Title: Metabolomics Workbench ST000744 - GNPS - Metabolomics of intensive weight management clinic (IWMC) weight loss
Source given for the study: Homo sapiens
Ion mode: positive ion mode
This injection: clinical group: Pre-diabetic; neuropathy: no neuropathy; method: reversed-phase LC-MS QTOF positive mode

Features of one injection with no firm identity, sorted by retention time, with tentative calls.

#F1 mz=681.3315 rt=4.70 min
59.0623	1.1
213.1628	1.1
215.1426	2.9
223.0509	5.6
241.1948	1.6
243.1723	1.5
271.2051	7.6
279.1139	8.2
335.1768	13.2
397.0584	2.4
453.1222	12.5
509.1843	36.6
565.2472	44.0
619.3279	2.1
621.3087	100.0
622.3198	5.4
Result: Mass differences fit C2H4O2 to 621.3087. Candidate ion formulas, none certain: C29H54NaO16+ (score 0.66, explains 98%). The first would be C29H54O16 as [M+Na]+. Assuming C29H54NaO16+: fragment formulas: 565.2472 C23H42NaO14+, 509.1843 C19H34NaO14+, 453.1222 C15H26NaO14+, 271.2051 C19H27O+.

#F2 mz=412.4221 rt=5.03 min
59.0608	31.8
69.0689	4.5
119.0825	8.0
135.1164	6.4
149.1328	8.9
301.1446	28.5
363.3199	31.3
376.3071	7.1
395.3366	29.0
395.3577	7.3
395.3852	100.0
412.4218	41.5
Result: By mass alone: 149.1328 C11H17+, 135.1164 C10H15+, 59.0608 C2H7N2+.

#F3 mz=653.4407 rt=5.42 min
59.0615	1.3
105.0643	0.6
119.0850	16.0 C9H11+
301.1388	3.6
302.1571	0.9
385.2739	0.5
413.2608	1.4
519.3487	0.6
533.3779	0.8 C39H49O+
593.3298	0.6
635.4233	1.5
636.3611	1.3
636.6033	1.8
653.4424	100.0 C40H61O7+ precursor
Result: Best ion formula, uncertain: C40H61O7+. Another ion of the same compound would help confirm this.

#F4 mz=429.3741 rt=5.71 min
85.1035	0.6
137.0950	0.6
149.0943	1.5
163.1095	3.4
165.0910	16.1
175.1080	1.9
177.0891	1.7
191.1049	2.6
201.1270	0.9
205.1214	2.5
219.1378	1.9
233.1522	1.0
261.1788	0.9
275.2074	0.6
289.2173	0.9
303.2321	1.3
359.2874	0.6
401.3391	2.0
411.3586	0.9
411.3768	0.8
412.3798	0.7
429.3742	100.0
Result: Candidate ion formulas, none certain: C29H49O2+ (score 0.65, explains 45%). Assuming C29H49O2+: peaks explained: 401.3391 C27H45O2+, 303.2321 C20H31O2+, 233.1522 C15H21O2+, 219.1378 C14H19O2+, 205.1214 C13H17O2+, 201.1270 C14H17O+, 165.0910 C10H13O2+.

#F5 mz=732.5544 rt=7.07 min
184.0723	100.0 C5H15NO4P+
591.5331	92.6 C38H71O4+
730.2620	3.6
Result: Composition C40H79NO8P+; not identified further. Class: Glycerophospholipids. This scan alone may not settle the call.

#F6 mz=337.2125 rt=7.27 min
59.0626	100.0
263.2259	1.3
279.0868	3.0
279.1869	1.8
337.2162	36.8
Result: Best ion formula, uncertain: C18H29N2O4+. Some main peaks are unassigned, so the spectrum may be mixed.

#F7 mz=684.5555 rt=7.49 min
83.0866	1.2
119.0864	1.4
201.1590	1.2
227.1759	3.5
269.2331	1.4
283.2234	1.2
293.2231	5.0
311.2375	5.7 C22H31O+
337.2795	3.0
339.2908	60.5 C24H37N+•
363.3069	1.4
385.2769	9.2
425.3237	1.8
555.3390	3.1
611.3976	2.6
643.2847	2.1
649.5090	4.2
649.5310	5.5
667.4578	7.1
667.4867	3.0
667.5258	13.1 C43H71O5+
684.5546	100.0 C43H74NO5+ precursor
Result: Best ion formula, uncertain: C43H74NO5+. This scan alone may not settle the call.

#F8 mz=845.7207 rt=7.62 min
184.0735	14.6 C9H12O4+•
769.6686	1.1
787.6005	1.4
787.6713	100.0 C45H91N2O8+
845.7178	21.9 C48H97N2O9+ precursor
Result: Best ion formula, uncertain: C48H97N2O9+. Another ion of the same compound would help confirm this.

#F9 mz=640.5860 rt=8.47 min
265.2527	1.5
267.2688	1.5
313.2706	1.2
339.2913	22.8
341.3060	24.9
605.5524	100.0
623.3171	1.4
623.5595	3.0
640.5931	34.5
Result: Composition C39H78NO5+; not identified further.

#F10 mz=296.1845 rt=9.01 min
121.0283	3.7
149.0227	100.0 C8H5O3+
205.0843	16.1
279.1588	17.2 C16H23O4+
Result: Likely Dibutyl phthalate, CCCCOC(=O)c1ccccc1C(=O)OCCCC or a close isomer (C16H22O4, [M+NH4]+). Class: Benzene and substituted derivatives.
Candidates for C16H22O4 [M+NH4]+, with the chance of each: Dibutyl phthalate, CCCCOC(=O)c1ccccc1C(=O)OCCCC (45%) | Diisobutyl phthalate, CC(C)COC(=O)c1ccccc1C(=O)OCC(C)C (3%) | something else (52%)

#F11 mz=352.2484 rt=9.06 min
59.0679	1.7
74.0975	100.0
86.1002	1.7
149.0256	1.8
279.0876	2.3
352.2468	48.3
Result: Composition C20H34NO4+; not identified further. This scan alone may not settle the call.

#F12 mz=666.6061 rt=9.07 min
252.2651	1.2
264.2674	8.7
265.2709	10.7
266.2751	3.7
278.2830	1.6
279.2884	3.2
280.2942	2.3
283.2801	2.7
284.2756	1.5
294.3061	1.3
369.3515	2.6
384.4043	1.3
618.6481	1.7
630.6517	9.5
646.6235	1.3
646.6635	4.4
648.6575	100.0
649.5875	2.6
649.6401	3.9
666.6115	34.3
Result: Best ion formula, uncertain: C41H80NO5+. Another ion of the same compound would help confirm this. Some main peaks are unassigned, so the spectrum may be mixed.

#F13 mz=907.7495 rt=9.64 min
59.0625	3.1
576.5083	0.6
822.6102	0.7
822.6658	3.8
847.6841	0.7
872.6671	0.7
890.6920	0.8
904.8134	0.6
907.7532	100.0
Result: Best ion formula, uncertain: C57H99N2O6+. Another ion of the same compound would help confirm this.

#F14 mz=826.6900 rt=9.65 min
161.1328	1.6 C12H17+
525.3929	4.9 C34H53O4+
527.4095	12.1 C34H55O4+
529.4283	3.7
537.4958	0.6
577.5212	2.8
603.5369	29.7 C42H69NO+•
808.7312	0.9
809.6393	0.7
821.6683	0.7
824.0524	0.7
826.6935	100.0 C52H92NO6+ precursor
Result: Best ion formula, uncertain: C52H92NO6+.

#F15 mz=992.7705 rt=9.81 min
147.1221	0.5
203.1889	0.6
263.2288	0.9
269.2279	0.9
361.2711	1.6 C23H37O3+
385.2833	0.8
598.4955	0.7 C42H64NO+
647.4464	0.7 C45H59O3+
647.4736	0.7
647.5011	4.4 C43H67O4+
647.5235	1.6 C40H71O6+
671.4954	6.2
874.6909	6.0 C56H92NO6+
924.7133	3.4 C61H96O6+•
932.6718	3.8
957.7972	1.3
975.6976	1.3
975.7490	3.5
992.7571	100.0 C65H102NO6+ precursor
Result: Composition C65H102NO6+; not identified further. Class: Glycerolipids.
